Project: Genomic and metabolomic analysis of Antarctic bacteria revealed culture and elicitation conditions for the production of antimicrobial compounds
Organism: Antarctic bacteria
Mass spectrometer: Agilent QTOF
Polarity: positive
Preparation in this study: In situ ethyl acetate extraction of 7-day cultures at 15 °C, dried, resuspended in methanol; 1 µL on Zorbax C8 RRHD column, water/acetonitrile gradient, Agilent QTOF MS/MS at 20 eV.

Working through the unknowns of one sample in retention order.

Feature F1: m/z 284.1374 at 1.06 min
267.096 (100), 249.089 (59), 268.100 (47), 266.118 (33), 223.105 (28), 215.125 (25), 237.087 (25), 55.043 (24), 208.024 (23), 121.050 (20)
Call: Tentative composition C16H18N3O2+. This scan alone may not settle the call.

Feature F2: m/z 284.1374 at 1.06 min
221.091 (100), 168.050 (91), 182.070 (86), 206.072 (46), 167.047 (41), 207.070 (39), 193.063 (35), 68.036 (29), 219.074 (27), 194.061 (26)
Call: Tentative composition C16H18N3O2+. This scan alone may not settle the call. Some main peaks are unassigned, so the spectrum may be mixed.

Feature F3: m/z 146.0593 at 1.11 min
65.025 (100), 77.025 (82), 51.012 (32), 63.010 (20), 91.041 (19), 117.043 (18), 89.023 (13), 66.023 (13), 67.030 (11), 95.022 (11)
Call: Tentative composition C9H8NO+. Estimated probability 0.52.

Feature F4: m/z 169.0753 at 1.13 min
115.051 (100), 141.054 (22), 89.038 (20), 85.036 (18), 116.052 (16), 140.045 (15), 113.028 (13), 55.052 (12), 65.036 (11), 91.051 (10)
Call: Likely formula C11H8N2 ([M+H]+, ion C11H9N2+). Some main peaks are unassigned, so the spectrum may be mixed.

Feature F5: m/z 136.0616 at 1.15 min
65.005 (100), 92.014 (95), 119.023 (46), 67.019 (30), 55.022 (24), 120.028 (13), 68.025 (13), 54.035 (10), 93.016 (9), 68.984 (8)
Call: Composition C5H6N5+; not identified further. This scan alone may not settle the call. Some main peaks are unassigned, so the spectrum may be mixed.

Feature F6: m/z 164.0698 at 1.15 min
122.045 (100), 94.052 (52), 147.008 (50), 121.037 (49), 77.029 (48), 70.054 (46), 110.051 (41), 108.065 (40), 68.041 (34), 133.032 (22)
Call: Tentative composition C9H10NO2+. This scan alone may not settle the call.

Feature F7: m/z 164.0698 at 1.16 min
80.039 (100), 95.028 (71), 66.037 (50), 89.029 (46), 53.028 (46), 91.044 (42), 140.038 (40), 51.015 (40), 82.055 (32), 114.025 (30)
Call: Tentative composition C9H10NO2+. This scan alone may not settle the call. Some main peaks are unassigned, so the spectrum may be mixed.

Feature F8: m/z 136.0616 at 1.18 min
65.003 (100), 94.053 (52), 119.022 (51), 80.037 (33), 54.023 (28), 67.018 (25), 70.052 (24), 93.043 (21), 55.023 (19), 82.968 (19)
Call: Composition C5H6N5+; not identified further. This scan alone may not settle the call. Some main peaks are unassigned, so the spectrum may be mixed.

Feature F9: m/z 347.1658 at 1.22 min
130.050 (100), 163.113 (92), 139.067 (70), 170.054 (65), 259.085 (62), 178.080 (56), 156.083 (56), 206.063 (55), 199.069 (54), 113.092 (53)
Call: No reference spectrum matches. Formula: undetermined. Low-mass fragments fit 170.054 C6H8N3O3+.

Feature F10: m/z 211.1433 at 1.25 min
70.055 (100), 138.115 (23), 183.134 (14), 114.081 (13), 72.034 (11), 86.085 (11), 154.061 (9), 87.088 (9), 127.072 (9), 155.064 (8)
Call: Tentative composition C11H19N2O2+. This scan alone may not settle the call. Some main peaks are unassigned, so the spectrum may be mixed.

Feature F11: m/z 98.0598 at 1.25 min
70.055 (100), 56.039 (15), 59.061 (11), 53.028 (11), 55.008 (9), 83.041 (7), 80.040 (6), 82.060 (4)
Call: Tentative composition C5H8NO+. This scan alone may not settle the call. Some main peaks are unassigned, so the spectrum may be mixed.

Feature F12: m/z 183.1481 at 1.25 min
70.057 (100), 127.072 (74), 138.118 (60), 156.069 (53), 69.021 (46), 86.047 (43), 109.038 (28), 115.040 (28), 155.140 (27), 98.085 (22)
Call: Composition C10H19N2O+; not identified further. This scan alone may not settle the call.

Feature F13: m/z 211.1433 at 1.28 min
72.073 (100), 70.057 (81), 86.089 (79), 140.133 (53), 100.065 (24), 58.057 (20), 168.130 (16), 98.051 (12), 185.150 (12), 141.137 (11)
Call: Composition C11H19N2O2+; not identified further. This scan alone may not settle the call. Some main peaks are unassigned, so the spectrum may be mixed.

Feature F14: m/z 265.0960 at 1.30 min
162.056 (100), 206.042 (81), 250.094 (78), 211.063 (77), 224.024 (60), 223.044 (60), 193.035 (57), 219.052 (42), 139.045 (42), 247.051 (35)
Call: Tentative composition C16H13N2O2+. This scan alone may not settle the call.

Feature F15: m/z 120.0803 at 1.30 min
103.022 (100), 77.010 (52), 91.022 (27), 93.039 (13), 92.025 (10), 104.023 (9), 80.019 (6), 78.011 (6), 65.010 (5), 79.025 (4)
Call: Tentative composition C8H10N+. Some main peaks are unassigned, so the spectrum may be mixed.

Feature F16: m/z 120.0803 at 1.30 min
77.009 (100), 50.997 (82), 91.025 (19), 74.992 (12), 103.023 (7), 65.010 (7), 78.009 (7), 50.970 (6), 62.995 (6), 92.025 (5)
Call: Tentative composition C8H10N+. This scan alone may not settle the call. Some main peaks are unassigned, so the spectrum may be mixed.

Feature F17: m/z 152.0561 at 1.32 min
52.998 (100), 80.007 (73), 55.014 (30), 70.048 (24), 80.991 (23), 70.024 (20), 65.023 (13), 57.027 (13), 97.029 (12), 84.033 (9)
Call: Composition C5H6N5O+; not identified further. This scan alone may not settle the call. Some main peaks are unassigned, so the spectrum may be mixed.

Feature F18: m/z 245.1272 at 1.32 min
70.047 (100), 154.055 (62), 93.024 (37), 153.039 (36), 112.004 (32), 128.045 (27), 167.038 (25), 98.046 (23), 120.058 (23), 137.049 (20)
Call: Composition C14H17N2O2+; not identified further. This scan alone may not settle the call. Some main peaks are unassigned, so the spectrum may be mixed.

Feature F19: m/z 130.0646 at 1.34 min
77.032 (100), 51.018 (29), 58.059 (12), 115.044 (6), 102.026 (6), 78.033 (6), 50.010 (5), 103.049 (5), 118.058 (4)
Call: Composition C9H8N+; not identified further. This scan alone may not settle the call. Some main peaks are unassigned, so the spectrum may be mixed.

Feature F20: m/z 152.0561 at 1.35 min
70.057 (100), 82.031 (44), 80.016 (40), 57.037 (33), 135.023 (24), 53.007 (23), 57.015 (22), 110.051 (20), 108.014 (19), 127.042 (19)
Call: Tentative composition C5H6N5O+. This scan alone may not settle the call. Some main peaks are unassigned, so the spectrum may be mixed.

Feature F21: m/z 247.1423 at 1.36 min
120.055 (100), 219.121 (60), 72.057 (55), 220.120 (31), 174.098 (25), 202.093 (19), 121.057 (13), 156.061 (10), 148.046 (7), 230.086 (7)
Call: Tentative composition C14H19N2O2+. This scan alone may not settle the call.

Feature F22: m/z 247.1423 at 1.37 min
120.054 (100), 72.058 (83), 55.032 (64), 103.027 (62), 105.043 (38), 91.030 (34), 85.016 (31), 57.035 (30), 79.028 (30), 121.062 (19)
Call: Tentative composition C14H19N2O2+. This scan alone may not settle the call. Some main peaks are unassigned, so the spectrum may be mixed.

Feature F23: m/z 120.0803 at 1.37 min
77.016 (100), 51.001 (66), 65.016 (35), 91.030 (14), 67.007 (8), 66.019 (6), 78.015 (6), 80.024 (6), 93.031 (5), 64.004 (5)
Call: Composition C8H10N+; not identified further. This scan alone may not settle the call. Some main peaks are unassigned, so the spectrum may be mixed.

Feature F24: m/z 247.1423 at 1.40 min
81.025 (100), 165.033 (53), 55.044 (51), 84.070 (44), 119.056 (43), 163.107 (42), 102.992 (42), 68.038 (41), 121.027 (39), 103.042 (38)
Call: Tentative composition C14H19N2O2+. This scan alone may not settle the call. Some main peaks are unassigned, so the spectrum may be mixed.

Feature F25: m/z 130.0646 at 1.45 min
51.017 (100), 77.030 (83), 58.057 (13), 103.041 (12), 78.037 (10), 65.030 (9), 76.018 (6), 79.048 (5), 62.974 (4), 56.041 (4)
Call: Composition C9H8N+; not identified further. This scan alone may not settle the call. Some main peaks are unassigned, so the spectrum may be mixed.

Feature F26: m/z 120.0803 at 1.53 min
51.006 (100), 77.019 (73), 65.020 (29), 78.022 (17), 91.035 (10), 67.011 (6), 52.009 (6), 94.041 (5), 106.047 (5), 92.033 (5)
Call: Composition C8H10N+; not identified further. This scan alone may not settle the call. Some main peaks are unassigned, so the spectrum may be mixed.

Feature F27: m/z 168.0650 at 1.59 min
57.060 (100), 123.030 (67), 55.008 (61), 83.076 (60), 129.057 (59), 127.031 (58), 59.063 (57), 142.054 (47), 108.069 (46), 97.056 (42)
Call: Tentative composition C8H10NO3+. Some main peaks are unassigned, so the spectrum may be mixed.

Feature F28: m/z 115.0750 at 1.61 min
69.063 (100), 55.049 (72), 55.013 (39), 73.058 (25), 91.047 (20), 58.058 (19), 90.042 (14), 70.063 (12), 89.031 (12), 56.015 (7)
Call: Composition C6H11O2+; not identified further. This scan alone may not settle the call. Some main peaks are unassigned, so the spectrum may be mixed.

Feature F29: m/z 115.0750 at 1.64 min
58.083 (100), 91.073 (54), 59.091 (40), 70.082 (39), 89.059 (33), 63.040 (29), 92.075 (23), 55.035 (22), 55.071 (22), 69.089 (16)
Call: Tentative composition C6H11O2+. Some main peaks are unassigned, so the spectrum may be mixed.

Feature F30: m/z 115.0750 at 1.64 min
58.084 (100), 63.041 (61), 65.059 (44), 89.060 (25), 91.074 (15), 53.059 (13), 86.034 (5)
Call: Tentative composition C6H11O2+. Some main peaks are unassigned, so the spectrum may be mixed.

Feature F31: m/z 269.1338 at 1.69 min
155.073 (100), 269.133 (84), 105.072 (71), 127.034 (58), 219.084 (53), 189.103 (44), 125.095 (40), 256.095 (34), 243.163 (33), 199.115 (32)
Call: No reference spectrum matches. Formula: undetermined.

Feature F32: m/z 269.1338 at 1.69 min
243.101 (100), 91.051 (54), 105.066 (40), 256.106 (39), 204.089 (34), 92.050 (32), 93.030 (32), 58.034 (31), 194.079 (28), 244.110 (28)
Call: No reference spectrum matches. Formula: undetermined. Low-mass fragments fit 92.050 C6H6N+.

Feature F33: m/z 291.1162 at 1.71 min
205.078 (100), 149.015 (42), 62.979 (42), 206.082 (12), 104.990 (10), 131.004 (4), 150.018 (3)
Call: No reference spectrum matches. Candidate ion formulas, none certain: C15H19N2O2S+ 0.12.

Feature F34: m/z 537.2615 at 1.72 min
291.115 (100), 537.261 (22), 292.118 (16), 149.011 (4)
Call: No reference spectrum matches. Candidate ion formulas, none certain: C27H41N2O7S+ 0.08.
